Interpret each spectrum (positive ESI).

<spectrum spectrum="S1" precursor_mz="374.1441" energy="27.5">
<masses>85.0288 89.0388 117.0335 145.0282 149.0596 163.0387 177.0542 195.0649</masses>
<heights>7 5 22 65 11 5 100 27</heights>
<label>"C4H5O2+" "C7H5+" "C8H5O+" "C9H5O2+" "C9H9O2+" "C9H7O3+" "C10H9O3+" "C10H11O4+"</label>
</spectrum>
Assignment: Tentatively COc1cc(C=CC(=O)O)ccc1OC1OC(CO)C(O)C(O)C1O or a related isomer (C16H20O9, [M+NH4]+). Class: Organooxygen compounds.
Chance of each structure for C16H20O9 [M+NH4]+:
COc1cc(C=CC(=O)O)ccc1OC1OC(CO)C(O)C(O)C1O: 61%
Feruloyl Hexoside, COc1cc(C=CC(=O)OC2OC(CO)C(O)C(O)C2O)ccc1O: 12%
other: 27%

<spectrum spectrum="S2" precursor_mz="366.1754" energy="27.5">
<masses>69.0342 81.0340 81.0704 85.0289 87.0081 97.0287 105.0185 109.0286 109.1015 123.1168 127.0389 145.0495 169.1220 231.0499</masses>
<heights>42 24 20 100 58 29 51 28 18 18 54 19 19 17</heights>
<label>"C4H5O+" "C5H5O+" "C6H9+" "C4H5O2+" "C3H3O3+" "C5H5O2+" "C3H5O4+" "C6H5O2+" "C8H13+" "C9H15+" "C6H7O3+" "C6H9O4+" "C10H17O2+" ""</label>
</spectrum>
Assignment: Tentatively CCC=CCCOC1OC(COC(=O)CC(=O)O)C(O)C(O)C1O or a related isomer (C15H24O9, [M+NH4]+).
Chance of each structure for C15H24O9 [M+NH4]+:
CCC=CCCOC1OC(COC(=O)CC(=O)O)C(O)C(O)C1O: 43%
other: 57%

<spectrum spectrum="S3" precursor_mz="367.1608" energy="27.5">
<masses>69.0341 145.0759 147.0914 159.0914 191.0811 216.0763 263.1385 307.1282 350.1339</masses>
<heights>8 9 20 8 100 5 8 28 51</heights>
<label>"C4H5O+" "C9H9N2+" "C9H11N2+" "C10H11N2+" "C10H11N2O2+" "C11H10N3O2+" "C14H19N2O3+" "C15H19N2O5+ (CH4N2O lost)" "C16H20N3O6+ (NH3 lost)"</label>
</spectrum>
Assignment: C16H23N4O6+; most likely C16H19N3O6 as [M+NH4]+. No structure assigned.

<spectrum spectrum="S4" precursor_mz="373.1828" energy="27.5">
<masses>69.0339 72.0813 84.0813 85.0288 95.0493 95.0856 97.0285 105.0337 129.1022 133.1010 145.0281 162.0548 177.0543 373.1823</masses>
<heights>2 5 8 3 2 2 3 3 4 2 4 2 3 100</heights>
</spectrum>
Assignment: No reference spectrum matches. Formula: undetermined. Fragments with one fitting formula: 133.1010 C10H13+, 129.1022 C6H13N2O+, 97.0285 C5H5O2+, 95.0856 C7H11+, 95.0493 C6H7O+, 85.0288 C4H5O2+, 84.0813 C5H10N+, 72.0813 C4H10N+, 69.0339 C4H5O+. Often a marker: 84.0813 (lysine or pipecolate immonium); isomers are possible.

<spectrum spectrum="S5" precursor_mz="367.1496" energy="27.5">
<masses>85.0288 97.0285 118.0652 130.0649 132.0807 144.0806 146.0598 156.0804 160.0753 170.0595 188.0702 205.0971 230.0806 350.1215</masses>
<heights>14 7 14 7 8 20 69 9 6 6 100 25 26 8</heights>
<label>"C4H5O2+" "C5H5O2+" "C8H8N+" "C9H8N+" "C9H10N+" "C10H10N+" "C9H8NO+" "C11H10N+" "C10H10NO+" "C11H8NO+" "C11H10NO2+" "C11H13N2O2+" "C13H12NO3+" ""</label>
</spectrum>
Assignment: Tentatively 1-beta-D-Glucopyranosyl-L-tryptophan, NC(Cc1cn(C2OC(CO)C(O)C(O)C2O)c2ccccc12)C(=O)O or a related isomer (C17H22N2O7, [M+H]+).
Chance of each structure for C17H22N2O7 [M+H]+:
Tryptophan 2-C-mannoside, NC(Cc1c(C2OC(CO)C(O)C(O)C2O)[nH]c2ccccc12)C(=O)O: 29%
1-beta-D-Glucopyranosyl-L-tryptophan, NC(Cc1cn(C2OC(CO)C(O)C(O)C2O)c2ccccc12)C(=O)O: 9%
NC(Cc1c[nH]c2ccccc12)C(=O)OC1C(O)OC(CO)C(O)C1O: 4%
other: 58%

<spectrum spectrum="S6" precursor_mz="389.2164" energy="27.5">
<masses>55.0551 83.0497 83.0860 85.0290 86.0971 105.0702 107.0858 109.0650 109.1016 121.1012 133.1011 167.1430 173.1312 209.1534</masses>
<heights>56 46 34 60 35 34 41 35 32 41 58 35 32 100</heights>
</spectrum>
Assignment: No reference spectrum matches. Formula: undetermined. Precursor loses C6H12O6 to 209.1534. Fragments with one fitting formula: 167.1430 C11H19O+, 133.1011 C10H13+, 121.1012 C9H13+, 109.1016 C8H13+, 109.0650 C7H9O+, 107.0858 C8H11+, 105.0702 C8H9+, 86.0971 C5H12N+, 85.0290 C4H5O2+, 83.0860 C6H11+, 83.0497 C5H7O+. Often a marker: 86.0971 (leucine or isoleucine immonium); isomers are possible.

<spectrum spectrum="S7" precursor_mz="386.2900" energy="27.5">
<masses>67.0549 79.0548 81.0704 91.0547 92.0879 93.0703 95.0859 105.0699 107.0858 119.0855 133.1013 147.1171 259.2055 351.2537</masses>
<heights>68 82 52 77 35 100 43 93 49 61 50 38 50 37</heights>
<label>"C5H7+" "C6H7+" "C6H9+" "C7H7+" "" "C7H9+" "C7H11+" "C8H9+" "C8H11+" "C9H11+" "C10H13+" "C11H15+" "C18H27O+" "C21H35O4+ (H2O + NH3 lost)"</label>
</spectrum>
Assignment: Tentatively the lipid MG 18:3;O (C21H36O5, [M+NH4]+).

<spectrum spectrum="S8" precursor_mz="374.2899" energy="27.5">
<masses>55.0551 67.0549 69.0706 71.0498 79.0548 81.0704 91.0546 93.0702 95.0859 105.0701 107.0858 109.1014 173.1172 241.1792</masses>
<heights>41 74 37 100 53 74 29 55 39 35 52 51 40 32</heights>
<label>"C4H7+" "C5H7+" "C5H9+" "C4H7O+" "C6H7+" "C6H9+" "C7H7+" "C7H9+" "C7H11+" "C8H9+" "C8H11+" "C8H13+" "C9H17O3+" "C14H25O3+"</label>
</spectrum>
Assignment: C20H40NO5+; most likely C20H36O5 as [M+NH4]+. No structure assigned.

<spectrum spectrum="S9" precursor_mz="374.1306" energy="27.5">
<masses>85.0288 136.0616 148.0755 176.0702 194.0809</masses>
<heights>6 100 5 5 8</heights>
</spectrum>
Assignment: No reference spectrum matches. Formula candidates: C13H20N5O8+, score 0.58. If right, neutral C13H19N5O8, [M+H]+. Under C13H20N5O8+: fragment formulas: 194.0809 C10H12NO3+, 176.0702 C10H10NO2+, 148.0755 C9H10NO+, 85.0288 C4H5O2+.

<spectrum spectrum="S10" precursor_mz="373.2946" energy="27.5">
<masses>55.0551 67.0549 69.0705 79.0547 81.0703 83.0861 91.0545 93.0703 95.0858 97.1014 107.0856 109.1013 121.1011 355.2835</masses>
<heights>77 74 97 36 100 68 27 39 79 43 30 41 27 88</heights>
<label>"C4H7+" "C5H7+" "C5H9+" "C6H7+" "C6H9+" "C6H11+" "C7H7+" "C7H9+" "C7H11+" "C7H13+" "C8H11+" "C8H13+" "C9H13+" "C21H39O4+ (H2O lost)"</label>
</spectrum>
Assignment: Probably MG 18:1;O, C21H40O5, as [M+H]+.

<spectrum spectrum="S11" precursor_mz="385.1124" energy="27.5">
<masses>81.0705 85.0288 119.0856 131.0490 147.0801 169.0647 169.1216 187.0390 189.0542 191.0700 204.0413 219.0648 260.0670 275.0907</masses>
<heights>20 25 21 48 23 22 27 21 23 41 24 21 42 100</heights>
<label>"C6H9+" "C4H5O2+" "C9H11+" "C9H7O+" "C10H11O+" "C12H9O+" "C10H17O2+" "C11H7O3+" "C11H9O3+" "C11H11O3+" "C11H8O4+•" "C12H11O4+" "" "C15H15O5+"</label>
</spectrum>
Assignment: Best ion formula, uncertain: C17H21O10+.

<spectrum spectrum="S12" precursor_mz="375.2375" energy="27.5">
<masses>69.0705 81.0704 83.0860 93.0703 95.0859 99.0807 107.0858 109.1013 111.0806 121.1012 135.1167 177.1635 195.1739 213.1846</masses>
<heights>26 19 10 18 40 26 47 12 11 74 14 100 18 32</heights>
<label>"C5H9+" "C6H9+" "C6H11+" "C7H9+" "C7H11+" "C6H11O+" "C8H11+" "C8H13+" "C7H11O+" "C9H13+" "C10H15+" "C13H21+" "C13H23O+" "C13H25O2+"</label>
</spectrum>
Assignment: Tentatively Tsangane L 3-glucoside, CC1=C(CCC(C)O)C(C)(C)CC(OC2OC(CO)C(O)C(O)C2O)C1 or a related isomer (C19H34O7, [M+H]+). Class: Prenol lipids.
Chance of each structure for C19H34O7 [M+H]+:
Tsangane L 3-glucoside, CC1=C(CCC(C)O)C(C)(C)CC(OC2OC(CO)C(O)C(O)C2O)C1: 32%
CC1=C(CCC(C)OC2OC(CO)C(O)C(O)C2O)C(C)(C)CC(O)C1: 12%
other: 56%

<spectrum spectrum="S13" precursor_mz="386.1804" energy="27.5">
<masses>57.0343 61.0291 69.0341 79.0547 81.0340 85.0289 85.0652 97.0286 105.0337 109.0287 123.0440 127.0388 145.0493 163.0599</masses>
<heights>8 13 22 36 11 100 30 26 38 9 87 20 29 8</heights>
<label>"C3H5O+" "C2H5O2+" "C4H5O+" "C6H7+" "C5H5O+" "C4H5O2+" "C5H9O+" "C5H5O2+" "C7H5O+" "C6H5O2+" "C7H7O2+" "C6H7O3+" "C6H9O4+" "C6H11O5+"</label>
</spectrum>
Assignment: Tentatively CC(=CCOC(=O)c1ccccc1)COC1OC(CO)C(O)C(O)C1O or a related isomer (C18H24O8, [M+NH4]+). Class: Fatty Acyls.

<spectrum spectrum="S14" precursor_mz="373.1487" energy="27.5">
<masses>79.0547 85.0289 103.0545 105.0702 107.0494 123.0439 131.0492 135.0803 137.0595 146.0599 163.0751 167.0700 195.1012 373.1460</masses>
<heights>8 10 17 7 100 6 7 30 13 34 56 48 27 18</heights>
<label>"C6H7+" "C4H5O2+" "C8H7+" "C8H9+" "C7H7O+" "C7H7O2+" "C9H7O+" "C9H11O+" "C8H9O2+" "" "C10H11O2+" "C9H11O3+" "C11H15O3+" "C17H25O9+ (precursor)"</label>
</spectrum>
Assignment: C17H25O9+; most likely C17H24O9 as [M+H]+. No structure assigned.

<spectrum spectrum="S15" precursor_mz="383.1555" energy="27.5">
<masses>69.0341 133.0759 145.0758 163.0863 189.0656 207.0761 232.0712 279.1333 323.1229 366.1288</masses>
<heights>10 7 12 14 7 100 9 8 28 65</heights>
<label>"C4H5O+" "C8H9N2+" "C9H9N2+" "C9H11N2O+" "C10H9N2O2+" "C10H11N2O3+" "C11H10N3O3+" "C14H19N2O4+" "C15H19N2O6+ (CH4N2O lost)" "C16H20N3O7+ (NH3 lost)"</label>
</spectrum>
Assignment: C16H23N4O7+; most likely C16H19N3O7 as [M+NH4]+. No structure assigned.

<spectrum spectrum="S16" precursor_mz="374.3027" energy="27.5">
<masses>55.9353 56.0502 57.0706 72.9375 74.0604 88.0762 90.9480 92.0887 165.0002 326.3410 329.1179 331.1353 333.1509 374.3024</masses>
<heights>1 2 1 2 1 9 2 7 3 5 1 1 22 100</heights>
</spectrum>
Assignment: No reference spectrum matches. Formula: undetermined. Fragments with one fitting formula: 88.0762 C4H10NO+, 74.0604 C3H8NO+, 56.0502 C3H6N+.

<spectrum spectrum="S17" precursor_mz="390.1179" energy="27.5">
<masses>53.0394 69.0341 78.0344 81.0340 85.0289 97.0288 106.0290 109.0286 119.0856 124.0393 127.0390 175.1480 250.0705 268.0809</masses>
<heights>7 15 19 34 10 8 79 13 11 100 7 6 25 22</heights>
<label>"C4H5+" "C4H5O+" "C5H4N+" "C5H5O+" "C4H5O2+" "C5H5O2+" "C6H4NO+" "C6H5O2+" "C9H11+" "C6H6NO2+" "C6H7O3+" "" "C12H12NO5+" "C12H14NO6+"</label>
</spectrum>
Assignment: C19H20NO8+; most likely C19H19NO8 as [M+H]+. No structure assigned.

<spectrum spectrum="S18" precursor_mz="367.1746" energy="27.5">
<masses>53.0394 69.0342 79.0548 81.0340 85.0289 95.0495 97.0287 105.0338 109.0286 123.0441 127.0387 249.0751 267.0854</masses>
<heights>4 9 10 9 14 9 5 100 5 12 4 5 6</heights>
<label>"C4H5+" "C4H5O+" "C6H7+" "C5H5O+" "C4H5O2+" "C6H7O+" "C5H5O2+" "C7H5O+" "C6H5O2+" "C7H7O2+" "C6H7O3+" "" ""</label>
</spectrum>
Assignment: C19H27O7+; most likely C19H26O7 as [M+H]+. No structure assigned.
Chance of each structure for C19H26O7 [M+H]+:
CC1(C)OCC(C(O)C(OC(=O)c2ccccc2)C2COC(C)(C)O2)O1: 14%
other: 86%

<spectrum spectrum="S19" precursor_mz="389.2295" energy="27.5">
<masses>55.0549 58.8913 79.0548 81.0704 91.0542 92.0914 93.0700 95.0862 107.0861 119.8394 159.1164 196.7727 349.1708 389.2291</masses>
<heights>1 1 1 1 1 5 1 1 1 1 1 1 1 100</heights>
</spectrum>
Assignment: C21H34NaO5+; most likely C21H34O5 as [M+Na]+. No structure assigned.

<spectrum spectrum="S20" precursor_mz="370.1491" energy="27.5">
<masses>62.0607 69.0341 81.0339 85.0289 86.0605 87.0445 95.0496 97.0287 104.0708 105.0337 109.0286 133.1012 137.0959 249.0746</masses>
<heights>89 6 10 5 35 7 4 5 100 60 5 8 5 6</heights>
<label>"C2H8NO+" "C4H5O+" "C5H5O+" "C4H5O2+" "C4H8NO+" "C4H7O2+" "C6H7O+" "C5H5O2+" "C4H10NO2+" "C7H5O+" "C6H5O2+" "C10H13+" "C9H13O+" ""</label>
</spectrum>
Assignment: Best ion formula, uncertain: C17H24NO8+.

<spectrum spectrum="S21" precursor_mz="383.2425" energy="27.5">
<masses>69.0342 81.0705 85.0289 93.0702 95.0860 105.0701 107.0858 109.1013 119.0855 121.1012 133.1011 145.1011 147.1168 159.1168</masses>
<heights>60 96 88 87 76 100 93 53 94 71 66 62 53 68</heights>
<label>"C4H5O+" "C6H9+" "C4H5O2+" "C7H9+" "C7H11+" "C8H9+" "C8H11+" "C8H13+" "C9H11+" "C9H13+" "C10H13+" "C11H13+" "C11H15+" "C12H15+"</label>
</spectrum>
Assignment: C21H35O6+; most likely C21H34O6 as [M+H]+. No structure assigned. Class: Prenol lipids.

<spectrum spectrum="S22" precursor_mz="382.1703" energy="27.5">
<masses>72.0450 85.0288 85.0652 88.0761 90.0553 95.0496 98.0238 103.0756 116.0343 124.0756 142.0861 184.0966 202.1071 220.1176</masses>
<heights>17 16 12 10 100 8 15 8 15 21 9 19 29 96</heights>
<label>"C3H6NO+" "C4H5O2+" "C5H9O+" "C4H10NO+" "C3H8NO2+" "C6H7O+" "C4H4NO2+" "C5H11O2+" "C4H6NO3+" "C7H10NO+" "C7H12NO2+" "C9H14NO3+" "C9H16NO4+" "C9H18NO5+"</label>
</spectrum>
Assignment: Tentatively CC(C)(COC1OC(CO)C(O)C(O)C1O)C(O)C(=O)NCCC(=O)O or a related isomer (C15H27NO10, [M+H]+). Class: Fatty Acyls.
Chance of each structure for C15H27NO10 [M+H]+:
CC(C)(COC1OC(CO)C(O)C(O)C1O)C(O)C(=O)NCCC(=O)O: 22%
other: 78%

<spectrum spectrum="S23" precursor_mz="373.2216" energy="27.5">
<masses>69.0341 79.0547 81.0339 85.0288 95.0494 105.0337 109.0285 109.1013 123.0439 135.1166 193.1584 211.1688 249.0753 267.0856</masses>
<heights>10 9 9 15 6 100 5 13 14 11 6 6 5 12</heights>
<label>"C4H5O+" "C6H7+" "C5H5O+" "C4H5O2+" "C6H7O+" "C7H5O+" "C6H5O2+" "C8H13+" "C7H7O2+" "C10H15+" "C13H21O+" "C13H23O2+" "" ""</label>
</spectrum>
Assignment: Best ion formula, uncertain: C19H33O7+.

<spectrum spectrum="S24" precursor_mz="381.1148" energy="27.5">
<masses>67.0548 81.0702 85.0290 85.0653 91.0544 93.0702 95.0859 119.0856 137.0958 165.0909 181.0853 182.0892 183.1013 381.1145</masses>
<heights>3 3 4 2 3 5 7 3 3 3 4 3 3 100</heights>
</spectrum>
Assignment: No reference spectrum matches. Formula: undetermined. Fragments with one fitting formula: 119.0856 C9H11+, 95.0859 C7H11+, 93.0702 C7H9+, 91.0544 C7H7+, 85.0653 C5H9O+, 85.0290 C4H5O2+, 81.0702 C6H9+, 67.0548 C5H7+. Often a marker: 91.0544 (benzyl or tropylium); isomers are possible.

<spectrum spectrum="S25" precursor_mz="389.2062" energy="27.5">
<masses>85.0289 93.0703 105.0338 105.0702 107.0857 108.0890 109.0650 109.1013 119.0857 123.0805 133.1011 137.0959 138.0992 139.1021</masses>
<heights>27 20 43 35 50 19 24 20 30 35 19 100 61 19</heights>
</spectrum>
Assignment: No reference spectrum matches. Formula: undetermined. Fragments with one fitting formula: 137.0959 C9H13O+, 133.1011 C10H13+, 123.0805 C8H11O+, 119.0857 C9H11+, 109.1013 C8H13+, 109.0650 C7H9O+, 107.0857 C8H11+, 105.0702 C8H9+, 93.0703 C7H9+, 85.0289 C4H5O2+.

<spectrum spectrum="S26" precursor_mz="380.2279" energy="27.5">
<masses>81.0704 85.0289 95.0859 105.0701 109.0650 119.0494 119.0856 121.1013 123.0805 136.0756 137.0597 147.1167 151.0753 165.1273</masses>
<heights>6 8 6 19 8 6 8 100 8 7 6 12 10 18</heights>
<label>"C6H9+" "C4H5O2+" "C7H11+" "C8H9+" "C7H9O+" "C8H7O+" "C9H11+" "C9H13+" "C8H11O+" "" "C8H9O2+" "C11H15+" "C9H11O2+" "C11H17O+"</label>
</spectrum>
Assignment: Best ion formula, uncertain: C17H34NO8+.

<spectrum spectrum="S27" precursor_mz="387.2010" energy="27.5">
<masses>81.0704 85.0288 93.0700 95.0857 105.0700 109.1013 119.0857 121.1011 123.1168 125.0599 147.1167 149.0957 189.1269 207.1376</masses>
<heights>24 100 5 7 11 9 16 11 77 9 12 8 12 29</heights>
<label>"C6H9+" "C4H5O2+" "C7H9+" "C7H11+" "C8H9+" "C8H13+" "C9H11+" "C9H13+" "C9H15+" "C7H9O2+" "C11H15+" "C10H13O+" "C13H17O+" "C13H19O2+"</label>
</spectrum>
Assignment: C19H31O8+; most likely C19H30O8 as [M+H]+. No structure assigned. Class: Prenol lipids.
Chance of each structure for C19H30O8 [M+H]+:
CC(=O)C=C(O)C1=C(C)CC(OC2OC(CO)C(O)C(O)C2O)CC1(C)C: 32%
CC(=O)C=CC12OC1(C)CC(OC1OC(CO)C(O)C(O)C1O)CC2(C)C: 11%
Citroside A, CC(=O)C=C=C1C(C)(C)CC(O)CC1(C)OC1OC(CO)C(O)C(O)C1O: 4%
other: 53%

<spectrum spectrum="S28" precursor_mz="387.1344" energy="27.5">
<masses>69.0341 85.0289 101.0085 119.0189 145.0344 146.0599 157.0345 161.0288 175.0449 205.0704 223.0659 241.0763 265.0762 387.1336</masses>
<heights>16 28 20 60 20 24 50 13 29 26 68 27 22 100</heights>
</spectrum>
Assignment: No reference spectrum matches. Formula: undetermined. Precursor loses C6H10O4 to 241.0763. Fragments with one fitting formula: 85.0289 C4H5O2+, 69.0341 C4H5O+.

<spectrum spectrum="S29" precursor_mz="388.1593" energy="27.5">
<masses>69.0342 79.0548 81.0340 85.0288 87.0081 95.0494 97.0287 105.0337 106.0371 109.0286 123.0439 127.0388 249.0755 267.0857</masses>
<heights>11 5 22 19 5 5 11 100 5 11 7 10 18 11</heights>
<label>"C4H5O+" "C6H7+" "C5H5O+" "C4H5O2+" "C3H3O3+" "C6H7O+" "C5H5O2+" "C7H5O+" "" "C6H5O2+" "C7H7O2+" "C6H7O3+" "" "C13H15O6+"</label>
</spectrum>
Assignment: Best ion formula, uncertain: C17H26NO9+.

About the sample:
Study organism: Prunus persica
Acquired on: Q Exactive
Dataset: Reference metabolome of Prunus persica, several tissues, redundant spectra removed
